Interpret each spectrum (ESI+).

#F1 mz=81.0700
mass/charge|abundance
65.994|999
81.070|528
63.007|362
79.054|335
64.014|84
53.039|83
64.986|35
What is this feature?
The ion is C6H9+. May be an in-source fragment. RT = 661 s

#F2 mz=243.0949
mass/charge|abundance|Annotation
180.063|999|C7H9F3NO+
197.090|289|C7H12F3N2O+
243.095|106|C8H14F3N2O3+ (precursor)
105.034|61|
What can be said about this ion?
Tentatively N(6)-trifluoroacetyl-lysine, NC(CCCCNC(=O)C(F)(F)F)C(=O)O (C8H13F3N2O3, [M+H]+). Likely class: Carboxylic acids and derivatives. RT = 646 s.
Candidates for C8H13F3N2O3 [M+H]+, with the chance of each: 0.64 N(6)-trifluoroacetyl-lysine, NC(CCCCNC(=O)C(F)(F)F)C(=O)O | 0.36 none of these

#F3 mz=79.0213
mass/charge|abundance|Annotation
79.021|999|C2H7OS+ (precursor)
63.998|619|
61.011|214|C2H5S+
62.019|54|
62.990|23|
Which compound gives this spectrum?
Dimethyl sulfoxide, C[S+](C)[O-]; C2H6OS, [M+H]+. No standard was run. RT = 652 s.
Candidates for C2H6OS [M+H]+, with the chance of each: 0.90 Dimethyl sulfoxide, C[S+](C)[O-] | 0.10 none of these

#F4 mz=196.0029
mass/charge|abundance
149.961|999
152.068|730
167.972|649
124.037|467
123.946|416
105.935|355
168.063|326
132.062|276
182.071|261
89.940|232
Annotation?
Reads as iron adduct ion (FeC4H12O5+). RT = 643 s

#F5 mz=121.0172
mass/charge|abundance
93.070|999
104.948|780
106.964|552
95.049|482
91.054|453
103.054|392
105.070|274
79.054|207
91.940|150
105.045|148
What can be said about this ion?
No confident match or formula. RT = 656 s

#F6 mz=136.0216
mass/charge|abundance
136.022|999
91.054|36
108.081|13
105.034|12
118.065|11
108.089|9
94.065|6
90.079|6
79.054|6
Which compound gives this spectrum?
Tentative composition C7H6NS+. RT = 639 s

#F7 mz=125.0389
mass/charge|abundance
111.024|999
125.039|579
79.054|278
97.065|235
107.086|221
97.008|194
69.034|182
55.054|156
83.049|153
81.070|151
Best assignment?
Mass differences fit C2H4 to 97.008. RT = 647 s

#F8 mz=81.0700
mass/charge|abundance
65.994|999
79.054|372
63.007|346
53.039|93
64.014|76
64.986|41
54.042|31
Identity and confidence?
The ion is C6H9+. May be an in-source fragment. RT = 639 s

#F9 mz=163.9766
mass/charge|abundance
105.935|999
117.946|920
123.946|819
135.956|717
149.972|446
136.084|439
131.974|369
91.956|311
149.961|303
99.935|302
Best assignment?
Likely inorganic or metal-containing ion. RT = 651 s

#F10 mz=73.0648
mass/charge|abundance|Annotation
55.055|999|C4H7+
73.065|738|C4H9O+ (precursor)
53.039|38|
58.042|31|
53.003|31|
What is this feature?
Likely formula C4H8O ([M+H]+, ion C4H9O+). Likely class: Organooxygen compounds. RT = 657 s.
Candidates for C4H8O [M+H]+, with the chance of each: 0.47 Butanone, CCC(C)=O | 0.11 2-methylpropanal, CC(C)C=O | 0.42 none of these

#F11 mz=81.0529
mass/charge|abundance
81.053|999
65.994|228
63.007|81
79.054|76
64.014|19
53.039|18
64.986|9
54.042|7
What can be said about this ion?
Tentative composition C5H6N+. The selected precursor is its M+1 isotope peak. RT = 659 s

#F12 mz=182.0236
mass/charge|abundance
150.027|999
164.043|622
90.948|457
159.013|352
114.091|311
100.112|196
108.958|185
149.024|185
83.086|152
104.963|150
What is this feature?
Reads as iron adduct ion (FeC4H14O4+). RT = 658 s

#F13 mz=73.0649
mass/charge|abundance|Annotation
55.055|999|C4H7+
73.065|743|C4H9O+ (precursor)
53.039|45|
58.042|36|
53.003|36|
What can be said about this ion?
Likely formula C4H8O ([M+H]+, ion C4H9O+). Likely class: Organooxygen compounds. RT = 635 s.
Candidates for C4H8O [M+H]+, with the chance of each: 0.47 Butanone, CCC(C)=O | 0.11 2-methylpropanal, CC(C)C=O | 0.42 none of these

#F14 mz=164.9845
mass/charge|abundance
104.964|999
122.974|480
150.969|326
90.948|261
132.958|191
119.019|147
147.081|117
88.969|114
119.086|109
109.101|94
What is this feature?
Reads as iron adduct ion (FeC3H9O4+). RT = 640 s

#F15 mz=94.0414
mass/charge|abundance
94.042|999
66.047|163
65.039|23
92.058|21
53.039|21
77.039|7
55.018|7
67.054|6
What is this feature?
Mass differences fit CO to 66.047. Low-mass fragments fit 65.039 C5H5+, 53.039 C4H5+. RT = 636 s

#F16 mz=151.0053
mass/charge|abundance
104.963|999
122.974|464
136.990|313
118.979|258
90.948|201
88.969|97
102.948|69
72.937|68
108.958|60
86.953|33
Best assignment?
Likely inorganic or metal-containing ion. RT = 657 s

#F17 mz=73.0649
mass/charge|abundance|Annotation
55.055|999|C4H7+
73.065|776|C4H9O+ (precursor)
53.003|36|
53.039|36|
Which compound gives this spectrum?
Likely formula C4H8O ([M+H]+, ion C4H9O+). Likely class: Organooxygen compounds. RT = 646 s.
Candidates for C4H8O [M+H]+, with the chance of each: 0.47 Butanone, CCC(C)=O | 0.11 2-methylpropanal, CC(C)C=O | 0.42 none of these

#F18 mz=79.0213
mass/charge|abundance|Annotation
79.021|999|C2H7OS+ (precursor)
63.998|617|
61.011|210|C2H5S+
62.019|51|
62.990|21|
Annotation?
Dimethyl sulfoxide, C[S+](C)[O-]; C2H6OS, [M+H]+. No standard was run. RT = 642 s.
Candidates for C2H6OS [M+H]+, with the chance of each: 0.90 Dimethyl sulfoxide, C[S+](C)[O-] | 0.10 none of these

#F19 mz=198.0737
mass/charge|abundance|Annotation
85.065|999|C5H9O+
140.073|282|
180.063|206|
67.054|185|C5H7+
181.067|132|
198.077|93|C9H12NO4+ (precursor)
165.979|69|
163.148|68|
57.070|65|C4H9+
83.086|57|C6H11+
Annotation?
Tentative composition C9H12NO4+. RT = 660 s

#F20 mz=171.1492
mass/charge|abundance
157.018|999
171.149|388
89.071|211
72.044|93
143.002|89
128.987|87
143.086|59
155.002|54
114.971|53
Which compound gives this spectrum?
Tentative composition C9H19N2O+. Some main peaks are unassigned, so the spectrum may be mixed. RT = 643 s

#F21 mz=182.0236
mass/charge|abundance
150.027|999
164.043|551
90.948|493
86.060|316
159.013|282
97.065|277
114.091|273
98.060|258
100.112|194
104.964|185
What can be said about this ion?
Reads as iron adduct ion (FeC4H14O4+). RT = 636 s

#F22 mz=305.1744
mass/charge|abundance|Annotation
173.044|999|
213.128|410|C15H17O+
241.122|241|C16H17O2+
157.102|230|C12H13+
185.133|219|C14H17+
199.112|165|C14H15O+
69.034|149|C4H5O+
227.107|137|C15H15O2+
143.086|134|C11H11+
305.173|88|C18H25O4+ (precursor)
Which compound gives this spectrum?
Tentative composition C18H25O4+. RT = 654 s

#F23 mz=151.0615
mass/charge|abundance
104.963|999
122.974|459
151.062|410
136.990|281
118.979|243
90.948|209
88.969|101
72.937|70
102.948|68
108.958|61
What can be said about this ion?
Tentative composition C6H7N4O+. This spectrum alone may not be enough to confirm it. Some main peaks are unassigned, so the spectrum may be mixed. RT = 657 s

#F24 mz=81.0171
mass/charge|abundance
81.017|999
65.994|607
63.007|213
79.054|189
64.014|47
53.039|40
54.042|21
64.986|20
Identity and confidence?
Mass differences fit H2O to 63.007. RT = 641 s

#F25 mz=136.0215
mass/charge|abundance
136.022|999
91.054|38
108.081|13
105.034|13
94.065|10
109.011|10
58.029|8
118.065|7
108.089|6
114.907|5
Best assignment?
Tentative composition C7H6NS+. RT = 660 s

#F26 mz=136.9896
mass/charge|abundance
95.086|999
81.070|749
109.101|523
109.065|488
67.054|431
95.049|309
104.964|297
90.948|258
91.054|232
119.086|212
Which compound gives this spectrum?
Mass differences fit CH4O to 104.964, C2H6O to 90.948. RT = 642 s

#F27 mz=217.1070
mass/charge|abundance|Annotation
155.070|999|C8H11O3+
217.107|739|C10H17O5+ (precursor)
173.081|258|C8H13O4+
111.044|225|C6H7O2+
129.055|91|C6H9O3+
83.049|62|C5H7O+
83.086|60|C6H11+
199.097|49|C10H15O4+
85.065|47|C5H9O+
127.076|45|C7H11O2+
What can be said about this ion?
[M+H]+ of C10H16O5; a weak lead is Lactone G (AA-DEG), O=C1CCCCC(=O)OCCOCCO1 or something close to it. RT = 638 s.
Candidates for C10H16O5 [M+H]+, with the chance of each: 0.47 Lactone G (AA-DEG), O=C1CCCCC(=O)OCCOCCO1 | 0.53 none of these

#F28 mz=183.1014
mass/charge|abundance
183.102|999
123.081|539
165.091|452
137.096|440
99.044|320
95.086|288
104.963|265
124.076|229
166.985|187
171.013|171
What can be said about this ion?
Ranked ion formulas (unconfirmed): C10H15O3+ (64% of fragment height). Top candidate: [M+H]+ of C10H14O3. Assuming C10H15O3+: peaks explained: 165.091 C10H13O2+, 137.096 C9H13O+, 123.081 C8H11O+, 99.044 C5H7O2+, 95.086 C7H11+. Mass differences fit H2O to 165.091, CH2O2 to 137.096, C2H4O2 to 123.081. RT = 660 s

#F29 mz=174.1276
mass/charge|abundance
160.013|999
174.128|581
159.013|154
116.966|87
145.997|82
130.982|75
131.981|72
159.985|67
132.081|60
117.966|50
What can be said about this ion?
Tentative composition C12H16N+. This spectrum alone may not be enough to confirm it. Some main peaks are unassigned, so the spectrum may be mixed. RT = 650 s

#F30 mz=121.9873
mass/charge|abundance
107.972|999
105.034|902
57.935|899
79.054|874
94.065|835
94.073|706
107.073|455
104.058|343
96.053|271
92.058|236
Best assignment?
Not annotated. RT = 645 s

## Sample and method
Acquired on: Q Exactive HF
This injection: material: river surface water; method: LC-HRMS Q Exactive HF, positive mode; setting: river, Luxembourg monitoring; extract: solid-phase extraction (HLB disk), acetonitrile/water 10:90
Dataset: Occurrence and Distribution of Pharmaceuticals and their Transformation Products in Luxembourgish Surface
